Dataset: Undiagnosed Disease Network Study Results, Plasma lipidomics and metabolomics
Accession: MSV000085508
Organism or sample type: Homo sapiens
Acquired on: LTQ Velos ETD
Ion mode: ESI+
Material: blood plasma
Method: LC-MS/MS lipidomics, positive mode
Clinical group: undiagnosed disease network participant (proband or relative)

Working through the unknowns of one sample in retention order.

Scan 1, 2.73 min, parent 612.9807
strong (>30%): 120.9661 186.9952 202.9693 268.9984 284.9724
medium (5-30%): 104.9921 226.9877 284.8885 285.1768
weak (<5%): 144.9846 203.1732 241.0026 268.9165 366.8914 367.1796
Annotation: Likely inorganic or metal-containing ion.

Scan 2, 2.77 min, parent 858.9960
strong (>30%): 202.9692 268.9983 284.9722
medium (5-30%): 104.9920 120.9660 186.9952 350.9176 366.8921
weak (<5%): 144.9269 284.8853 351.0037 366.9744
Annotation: Probably not a sample metabolite as such: salt cluster ion, C20H30O20Na10K+.

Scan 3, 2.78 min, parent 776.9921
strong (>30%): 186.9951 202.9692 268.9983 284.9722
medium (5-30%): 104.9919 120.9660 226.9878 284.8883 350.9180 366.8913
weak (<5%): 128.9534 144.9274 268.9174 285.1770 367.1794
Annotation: Probably not a sample metabolite as such: salt cluster ion, C16H27O20PNa9+.

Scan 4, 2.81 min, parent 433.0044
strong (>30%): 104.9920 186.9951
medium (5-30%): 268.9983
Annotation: Probably not a sample metabolite as such: salt cluster ion, C10H15O10Na6+.

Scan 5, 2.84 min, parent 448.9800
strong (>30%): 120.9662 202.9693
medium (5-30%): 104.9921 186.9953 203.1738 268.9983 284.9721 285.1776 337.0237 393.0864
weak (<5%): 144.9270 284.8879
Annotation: Likely inorganic or metal-containing ion.

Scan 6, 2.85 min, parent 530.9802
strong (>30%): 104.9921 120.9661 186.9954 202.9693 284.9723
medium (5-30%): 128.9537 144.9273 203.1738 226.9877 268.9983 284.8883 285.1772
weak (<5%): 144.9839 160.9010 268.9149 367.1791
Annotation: Likely inorganic or metal-containing ion.

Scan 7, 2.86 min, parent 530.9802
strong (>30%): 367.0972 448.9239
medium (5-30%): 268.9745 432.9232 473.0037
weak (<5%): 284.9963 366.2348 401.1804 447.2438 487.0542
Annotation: Likely inorganic or metal-containing ion. This scan alone may not settle the call.

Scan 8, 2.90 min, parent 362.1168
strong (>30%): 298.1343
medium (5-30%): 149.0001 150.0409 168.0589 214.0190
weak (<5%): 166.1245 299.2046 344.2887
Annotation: Composition C17H20N3O4S+; not identified further. This scan alone may not settle the call.

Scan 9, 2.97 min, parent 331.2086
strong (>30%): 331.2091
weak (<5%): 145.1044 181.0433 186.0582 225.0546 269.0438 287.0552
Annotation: Composition C15H32NaO6+; not identified further. This ion alone may not settle the call.

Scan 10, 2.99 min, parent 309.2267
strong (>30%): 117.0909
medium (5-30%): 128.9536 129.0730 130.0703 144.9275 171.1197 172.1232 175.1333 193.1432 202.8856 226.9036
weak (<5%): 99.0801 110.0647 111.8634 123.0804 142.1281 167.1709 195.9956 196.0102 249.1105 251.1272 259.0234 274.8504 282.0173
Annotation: Ion C15H33O6+, likely [M+H]+ of C15H32O6; structure open.
Fragment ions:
- 99.0801: C6H11O+
- 117.0909: C6H13O2+ (C9H20O4 lost)
- 123.0804: C8H11O+ (C7H22O5 lost)
- 175.1333: C9H19O3+ (C6H14O3 lost)
- 193.1432: C9H21O4+ (C6H12O2 lost)
Candidates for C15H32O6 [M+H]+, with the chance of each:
- PPG (5), CC(O)COC(C)COC(C)COC(C)COC(C)CO (8%)
- OCCCOCCCOCCCOCCCOCCCO (7%)
- none of these (85%)

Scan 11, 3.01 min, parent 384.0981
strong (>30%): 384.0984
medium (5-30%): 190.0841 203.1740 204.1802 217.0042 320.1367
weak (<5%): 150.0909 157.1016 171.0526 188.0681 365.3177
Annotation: [M+Na]+ of C17H19N3O4S, probably Omeprazole sulfone, COc1ccc2nc(S(=O)(=O)Cc3ncc(C)c(OC)c3C)[nH]c2c1. Likely class: Benzimidazoles.
Fragment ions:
- 150.0909: C9H12NO+ (*Cc1ncc(C)c(OC)c1C)
- 157.1016: C12H13+
- 171.0526: C8H8N2NaO+
- 188.0681: C9H11NNaO2+ (C8H8N2O2S lost)
- 190.0841: C9H13NNaO2+ (C8H6N2O2S lost)
- 217.0042: C8H6N2NaO2S+ (C9H13NO2 lost)
- 320.1367: C17H19N3NaO2+ (O2S lost)
- 384.0984: C17H19N3NaO4S+ precursor
Candidates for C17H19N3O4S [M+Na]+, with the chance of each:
- Omeprazole sulfone, COc1ccc2nc(S(=O)(=O)Cc3ncc(C)c(OC)c3C)[nH]c2c1 (86%)
- 5-hydroxyomeprazole, COc1ccc2nc([S+]([O-])Cc3ncc(CO)c(OC)c3C)[nH]c2c1 (5%)
- none of these (9%)

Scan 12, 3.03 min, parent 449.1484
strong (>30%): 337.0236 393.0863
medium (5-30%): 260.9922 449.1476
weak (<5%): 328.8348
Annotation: Mass differences fit C4H8 to 393.0863. Tentative formulas, best first: C20H25N4O6S+ (score 0.10, explains 93%). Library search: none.

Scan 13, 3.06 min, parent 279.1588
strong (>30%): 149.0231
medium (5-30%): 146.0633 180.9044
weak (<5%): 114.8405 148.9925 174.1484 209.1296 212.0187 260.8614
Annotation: Ion C16H23O4+, likely [M+H]+ of C16H22O4; structure open.
Fragment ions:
- 149.0231: C8H5O3+ (C8H18O lost)
Candidates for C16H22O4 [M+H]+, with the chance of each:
- Dibutyl phthalate, CCCCOC(=O)c1ccccc1C(=O)OCCCC (30%)
- MEHP, CCCCC(CC)COC(=O)c1ccccc1C(=O)O (11%)
- Diisobutyl phthalate, CC(C)COC(=O)c1ccccc1C(=O)OCC(C)C (10%)
- Octyl hydrogen phthalate, CCCCCCCCOC(=O)c1ccccc1C(=O)O (6%)
- none of these (43%)

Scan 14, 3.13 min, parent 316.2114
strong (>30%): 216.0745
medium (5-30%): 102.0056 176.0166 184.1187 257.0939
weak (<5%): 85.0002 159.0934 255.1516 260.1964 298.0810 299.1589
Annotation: Composition C16H30NO5+; not identified further. This scan alone may not settle the call. Much of the strong signal is not assigned to this ion.

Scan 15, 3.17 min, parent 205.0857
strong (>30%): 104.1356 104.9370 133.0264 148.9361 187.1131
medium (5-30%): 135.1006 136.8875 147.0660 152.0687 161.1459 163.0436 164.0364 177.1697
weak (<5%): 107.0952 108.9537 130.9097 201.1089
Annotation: Ion formula probably C12H13O3+. This scan alone may not settle the call. Much of the strong signal is not assigned to this ion.
